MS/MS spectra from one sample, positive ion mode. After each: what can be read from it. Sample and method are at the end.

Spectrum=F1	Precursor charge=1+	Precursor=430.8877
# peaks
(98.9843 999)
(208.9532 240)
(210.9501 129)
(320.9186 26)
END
Reads as inorganic or metal-containing ion. (p = 0.80). It comes off at 0.1 min.

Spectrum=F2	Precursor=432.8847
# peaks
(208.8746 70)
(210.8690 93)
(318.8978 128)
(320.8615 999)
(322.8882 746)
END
Reads as inorganic or metal-containing ion. A better scan would help confirm this. (p = 0.74). It comes off at 0.1 min.

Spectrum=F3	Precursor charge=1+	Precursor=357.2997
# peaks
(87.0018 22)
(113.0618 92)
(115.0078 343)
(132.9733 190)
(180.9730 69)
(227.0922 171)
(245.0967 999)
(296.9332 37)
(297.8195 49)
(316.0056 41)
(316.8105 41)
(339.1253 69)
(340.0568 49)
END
The ion is C21H41O4+. A better scan would help confirm this. Some main peaks are unassigned, so the spectrum may be mixed. It comes off at 0.1 min.

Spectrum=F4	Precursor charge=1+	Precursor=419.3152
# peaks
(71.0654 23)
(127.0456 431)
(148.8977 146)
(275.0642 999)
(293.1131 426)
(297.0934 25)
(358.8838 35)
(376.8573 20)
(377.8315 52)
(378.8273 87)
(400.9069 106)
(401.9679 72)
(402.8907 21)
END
Ion formula probably C26H43O4+. A better scan would help confirm this. Some main peaks are unassigned, so the spectrum may be mixed. It comes off at 0.2 min.

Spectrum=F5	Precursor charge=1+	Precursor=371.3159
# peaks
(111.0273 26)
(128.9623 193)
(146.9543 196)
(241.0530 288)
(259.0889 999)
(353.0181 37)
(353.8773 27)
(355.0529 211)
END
The ion is C22H43O4+. A better scan would help confirm this. Some main peaks are unassigned, so the spectrum may be mixed. It comes off at 0.2 min.

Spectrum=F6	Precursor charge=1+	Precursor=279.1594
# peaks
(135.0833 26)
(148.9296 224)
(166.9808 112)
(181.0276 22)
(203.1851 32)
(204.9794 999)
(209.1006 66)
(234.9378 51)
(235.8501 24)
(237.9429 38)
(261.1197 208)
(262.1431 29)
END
The ion is C16H23O4+. A better scan would help confirm this. Some main peaks are unassigned, so the spectrum may be mixed. It comes off at 0.3 min.

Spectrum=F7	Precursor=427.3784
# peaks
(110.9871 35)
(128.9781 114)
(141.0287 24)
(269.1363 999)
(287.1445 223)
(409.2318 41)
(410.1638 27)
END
The ion is C26H51O4+. A better scan would help confirm this. Some main peaks are unassigned, so the spectrum may be mixed. It comes off at 0.3 min.

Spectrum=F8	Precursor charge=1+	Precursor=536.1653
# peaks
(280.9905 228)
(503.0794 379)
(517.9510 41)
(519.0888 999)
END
Reads as siloxane background ion. A better scan would help confirm this. (p = 0.93). It comes off at 0.3 min.

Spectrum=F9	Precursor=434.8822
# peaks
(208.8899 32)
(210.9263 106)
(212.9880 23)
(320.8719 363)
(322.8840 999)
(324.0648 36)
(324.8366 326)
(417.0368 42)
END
Reads as inorganic or metal-containing ion. A better scan would help confirm this. (p = 0.78). It comes off at 0.4 min.

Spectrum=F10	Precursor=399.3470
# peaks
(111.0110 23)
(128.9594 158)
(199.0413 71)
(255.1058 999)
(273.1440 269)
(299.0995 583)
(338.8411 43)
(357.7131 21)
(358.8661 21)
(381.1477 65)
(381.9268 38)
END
The ion is C24H47O4+. A better scan would help confirm this. Some main peaks are unassigned, so the spectrum may be mixed. It comes off at 0.5 min.

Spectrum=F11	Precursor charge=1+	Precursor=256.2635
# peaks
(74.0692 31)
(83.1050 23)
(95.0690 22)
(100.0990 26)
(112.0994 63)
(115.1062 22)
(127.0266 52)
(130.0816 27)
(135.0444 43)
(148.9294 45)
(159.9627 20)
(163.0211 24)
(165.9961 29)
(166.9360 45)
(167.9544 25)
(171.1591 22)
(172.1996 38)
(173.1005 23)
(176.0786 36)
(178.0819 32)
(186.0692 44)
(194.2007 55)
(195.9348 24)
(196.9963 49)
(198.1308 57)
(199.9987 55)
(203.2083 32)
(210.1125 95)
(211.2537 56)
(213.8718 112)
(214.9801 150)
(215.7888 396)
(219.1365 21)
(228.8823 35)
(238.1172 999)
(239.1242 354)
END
Ion formula probably C16H34NO+. Some main peaks are unassigned, so the spectrum may be mixed. It comes off at 0.5 min.

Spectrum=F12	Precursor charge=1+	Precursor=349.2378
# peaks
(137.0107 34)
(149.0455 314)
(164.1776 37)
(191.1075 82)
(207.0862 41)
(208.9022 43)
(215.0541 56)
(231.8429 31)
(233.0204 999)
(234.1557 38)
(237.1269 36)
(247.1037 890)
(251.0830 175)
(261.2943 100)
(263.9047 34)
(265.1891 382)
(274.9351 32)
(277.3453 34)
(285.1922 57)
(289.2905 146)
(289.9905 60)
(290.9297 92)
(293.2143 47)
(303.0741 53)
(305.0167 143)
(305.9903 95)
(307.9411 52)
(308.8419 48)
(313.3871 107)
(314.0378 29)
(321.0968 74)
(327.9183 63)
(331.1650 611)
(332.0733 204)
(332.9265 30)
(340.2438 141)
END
Ion formula probably C21H33O4+. Some main peaks are unassigned, so the spectrum may be mixed. It comes off at 0.6 min.

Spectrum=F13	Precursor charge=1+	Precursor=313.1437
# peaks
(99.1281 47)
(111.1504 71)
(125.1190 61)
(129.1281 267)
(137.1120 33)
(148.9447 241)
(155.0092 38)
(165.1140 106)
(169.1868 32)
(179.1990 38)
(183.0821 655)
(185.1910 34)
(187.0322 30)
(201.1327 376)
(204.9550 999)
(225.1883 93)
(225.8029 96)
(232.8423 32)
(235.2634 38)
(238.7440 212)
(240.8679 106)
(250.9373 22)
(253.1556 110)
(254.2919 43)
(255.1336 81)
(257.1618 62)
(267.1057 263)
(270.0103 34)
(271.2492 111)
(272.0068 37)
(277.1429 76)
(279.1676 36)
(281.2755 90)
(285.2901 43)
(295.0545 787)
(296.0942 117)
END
Ion formula probably C19H21O4+. A better scan would help confirm this. Some main peaks are unassigned, so the spectrum may be mixed. It comes off at 0.9 min.

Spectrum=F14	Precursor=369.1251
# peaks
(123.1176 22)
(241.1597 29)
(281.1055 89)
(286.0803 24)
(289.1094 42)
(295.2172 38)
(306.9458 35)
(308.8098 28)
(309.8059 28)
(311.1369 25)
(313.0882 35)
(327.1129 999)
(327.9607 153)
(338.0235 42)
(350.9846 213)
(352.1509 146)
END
Ion formula probably C21H22O4P+. A better scan would help confirm this. It comes off at 1.0 min.

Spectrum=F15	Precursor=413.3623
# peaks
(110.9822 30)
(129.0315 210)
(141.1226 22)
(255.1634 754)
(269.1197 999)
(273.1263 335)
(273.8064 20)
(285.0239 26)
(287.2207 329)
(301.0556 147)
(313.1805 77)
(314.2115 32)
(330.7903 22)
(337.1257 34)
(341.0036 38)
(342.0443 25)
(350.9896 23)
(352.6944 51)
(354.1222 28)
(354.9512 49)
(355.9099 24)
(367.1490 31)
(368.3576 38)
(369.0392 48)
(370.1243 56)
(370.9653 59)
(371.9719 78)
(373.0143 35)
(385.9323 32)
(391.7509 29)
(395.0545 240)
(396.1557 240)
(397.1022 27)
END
Ion formula probably C25H49O4+. A better scan would help confirm this. Some main peaks are unassigned, so the spectrum may be mixed. It comes off at 1.0 min.

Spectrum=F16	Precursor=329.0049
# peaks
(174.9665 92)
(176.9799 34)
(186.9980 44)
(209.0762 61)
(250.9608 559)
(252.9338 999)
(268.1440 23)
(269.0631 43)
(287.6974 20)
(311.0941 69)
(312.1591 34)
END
Reads as inorganic or metal-containing ion. (p = 0.80). It comes off at 1.0 min.

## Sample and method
Organism or sample type: Homo sapiens
Instrument: LTQ Orbitrap Velos
Preparation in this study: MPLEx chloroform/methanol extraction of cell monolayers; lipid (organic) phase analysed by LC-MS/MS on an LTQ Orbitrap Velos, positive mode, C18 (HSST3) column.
Treatment: pandemic H1N1 influenza virus (Cal04)
Time: 12 h
Material: cultured lung cells, lipid extract
Method: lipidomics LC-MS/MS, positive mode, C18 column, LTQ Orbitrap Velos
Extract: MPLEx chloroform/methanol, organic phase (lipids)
Strain: Calu-3
Title: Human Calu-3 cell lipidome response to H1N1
Tags: omics, lipidomics, H7N9
